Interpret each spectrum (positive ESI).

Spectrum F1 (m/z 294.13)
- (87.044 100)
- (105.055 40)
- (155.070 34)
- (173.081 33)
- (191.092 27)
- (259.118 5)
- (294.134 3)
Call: Low-mass fragments fit 105.055 C4H9O3+, 87.044 C4H7O2+. Observed at 4.9 min.

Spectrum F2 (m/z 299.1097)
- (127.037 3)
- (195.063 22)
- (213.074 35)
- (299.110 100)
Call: No confident match or formula. Observed at 5.0 min.

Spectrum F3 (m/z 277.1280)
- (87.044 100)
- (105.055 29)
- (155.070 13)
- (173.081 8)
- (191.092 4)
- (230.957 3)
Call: Low-mass fragments fit 105.055 C4H9O3+, 87.044 C4H7O2+. Observed at 5.0 min.

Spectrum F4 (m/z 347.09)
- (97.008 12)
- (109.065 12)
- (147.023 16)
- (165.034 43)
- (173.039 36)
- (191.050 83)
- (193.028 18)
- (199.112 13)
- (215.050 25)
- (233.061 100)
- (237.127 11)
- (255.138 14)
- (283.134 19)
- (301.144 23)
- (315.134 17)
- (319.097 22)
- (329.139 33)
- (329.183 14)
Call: Low-mass fragments fit 109.065 C7H9O+. Observed at 5.0 min.

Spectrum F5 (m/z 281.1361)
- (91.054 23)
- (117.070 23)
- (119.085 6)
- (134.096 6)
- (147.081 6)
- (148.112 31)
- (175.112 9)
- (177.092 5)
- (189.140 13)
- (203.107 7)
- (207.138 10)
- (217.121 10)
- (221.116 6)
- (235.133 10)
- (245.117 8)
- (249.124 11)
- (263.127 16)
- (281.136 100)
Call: Low-mass fragments fit 148.112 C10H14N+, 134.096 C9H12N+, 119.085 C9H11+, 117.070 C9H9+, 91.054 C7H7+. Observed at 5.0 min.

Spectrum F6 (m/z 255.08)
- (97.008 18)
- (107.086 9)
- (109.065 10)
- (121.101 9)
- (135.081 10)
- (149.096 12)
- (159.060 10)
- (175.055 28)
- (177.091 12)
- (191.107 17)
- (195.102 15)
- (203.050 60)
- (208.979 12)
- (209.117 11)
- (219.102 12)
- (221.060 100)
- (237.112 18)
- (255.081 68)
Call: Likely calcium adduct ion: CaC13H15N2O+. Observed at 5.0 min.

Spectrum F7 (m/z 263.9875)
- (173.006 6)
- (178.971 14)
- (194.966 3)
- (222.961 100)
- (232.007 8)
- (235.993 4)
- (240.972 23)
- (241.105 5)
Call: Likely inorganic or metal-containing ion. Observed at 5.0 min.

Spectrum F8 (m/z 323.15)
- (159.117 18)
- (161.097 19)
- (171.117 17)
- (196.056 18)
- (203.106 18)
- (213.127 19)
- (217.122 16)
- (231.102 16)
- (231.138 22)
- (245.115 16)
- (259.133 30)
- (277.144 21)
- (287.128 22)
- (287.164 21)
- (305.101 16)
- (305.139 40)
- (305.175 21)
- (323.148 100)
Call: Low-mass fragments fit 171.117 C13H15+, 159.117 C12H15+. Observed at 5.1 min.

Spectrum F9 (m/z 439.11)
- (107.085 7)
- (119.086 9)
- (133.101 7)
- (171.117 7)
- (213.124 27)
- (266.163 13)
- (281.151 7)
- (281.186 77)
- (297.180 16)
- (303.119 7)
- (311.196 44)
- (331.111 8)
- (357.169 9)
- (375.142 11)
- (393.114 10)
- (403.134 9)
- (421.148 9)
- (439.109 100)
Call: Low-mass fragments fit 171.117 C13H15+, 133.101 C10H13+, 119.086 C9H11+, 107.085 C8H11+. Observed at 5.2 min.

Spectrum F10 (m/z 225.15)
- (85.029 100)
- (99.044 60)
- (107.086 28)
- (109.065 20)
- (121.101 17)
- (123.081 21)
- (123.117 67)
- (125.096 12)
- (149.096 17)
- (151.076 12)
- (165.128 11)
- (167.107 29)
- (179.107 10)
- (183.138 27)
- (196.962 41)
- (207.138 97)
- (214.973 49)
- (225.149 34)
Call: Low-mass fragments fit 165.128 C11H17O+, 149.096 C10H13O+, 123.117 C9H15+, 121.101 C9H13+, 107.086 C8H11+, 85.029 C4H5O2+. Observed at 5.2 min.

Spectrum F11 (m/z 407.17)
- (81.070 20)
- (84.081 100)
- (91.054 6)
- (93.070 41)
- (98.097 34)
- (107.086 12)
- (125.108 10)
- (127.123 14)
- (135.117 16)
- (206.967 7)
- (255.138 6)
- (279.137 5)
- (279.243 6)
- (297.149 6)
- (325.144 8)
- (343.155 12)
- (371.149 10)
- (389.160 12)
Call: Low-mass fragments fit 135.117 C10H15+, 127.123 C7H15N2+, 125.108 C7H13N2+, 107.086 C8H11+, 98.097 C6H12N+, 93.070 C7H9+, 91.054 C7H7+, 84.081 C5H10N+, 81.070 C6H9+. Observed at 5.3 min.

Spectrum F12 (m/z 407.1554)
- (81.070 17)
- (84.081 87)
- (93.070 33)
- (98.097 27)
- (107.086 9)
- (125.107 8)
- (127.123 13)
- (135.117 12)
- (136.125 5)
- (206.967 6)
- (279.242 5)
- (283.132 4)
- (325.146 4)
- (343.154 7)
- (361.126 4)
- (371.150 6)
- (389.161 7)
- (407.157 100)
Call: Low-mass fragments fit 135.117 C10H15+, 127.123 C7H15N2+, 125.107 C7H13N2+, 107.086 C8H11+, 98.097 C6H12N+, 93.070 C7H9+, 84.081 C5H10N+, 81.070 C6H9+. Observed at 5.3 min.

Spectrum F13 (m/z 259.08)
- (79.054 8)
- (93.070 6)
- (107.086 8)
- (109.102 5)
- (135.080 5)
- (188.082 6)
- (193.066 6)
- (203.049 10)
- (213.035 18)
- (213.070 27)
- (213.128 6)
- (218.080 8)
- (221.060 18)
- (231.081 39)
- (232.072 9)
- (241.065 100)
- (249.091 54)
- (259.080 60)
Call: Low-mass fragments fit 107.086 C8H11+, 93.070 C7H9+, 79.054 C6H7+. Observed at 5.3 min.

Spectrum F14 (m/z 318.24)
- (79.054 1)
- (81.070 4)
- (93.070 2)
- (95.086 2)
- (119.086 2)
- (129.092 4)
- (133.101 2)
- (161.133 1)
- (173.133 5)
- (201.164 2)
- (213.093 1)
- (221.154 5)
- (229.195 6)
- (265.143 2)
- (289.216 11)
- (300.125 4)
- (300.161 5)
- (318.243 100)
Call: Low-mass fragments fit 129.092 C7H13O2+, 95.086 C7H11+, 93.070 C7H9+, 81.070 C6H9+, 79.054 C6H7+. Observed at 5.4 min.

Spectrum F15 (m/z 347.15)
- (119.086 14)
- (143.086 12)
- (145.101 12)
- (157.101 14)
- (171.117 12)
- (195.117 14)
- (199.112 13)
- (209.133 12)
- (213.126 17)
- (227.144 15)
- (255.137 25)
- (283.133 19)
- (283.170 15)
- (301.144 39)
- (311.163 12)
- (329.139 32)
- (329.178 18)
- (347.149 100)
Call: Low-mass fragments fit 171.117 C13H15+, 157.101 C12H13+, 145.101 C11H13+, 143.086 C11H11+, 119.086 C9H11+. Observed at 5.5 min.

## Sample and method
Species named by the depositors: Pseudonitzschia
Acquired on: Q-Exactive
This injection: setting: coastal seawater site; extract: unfiltered; material: coastal seawater dissolved organic matter
Data set: Pseudonitzschia Metabolomes
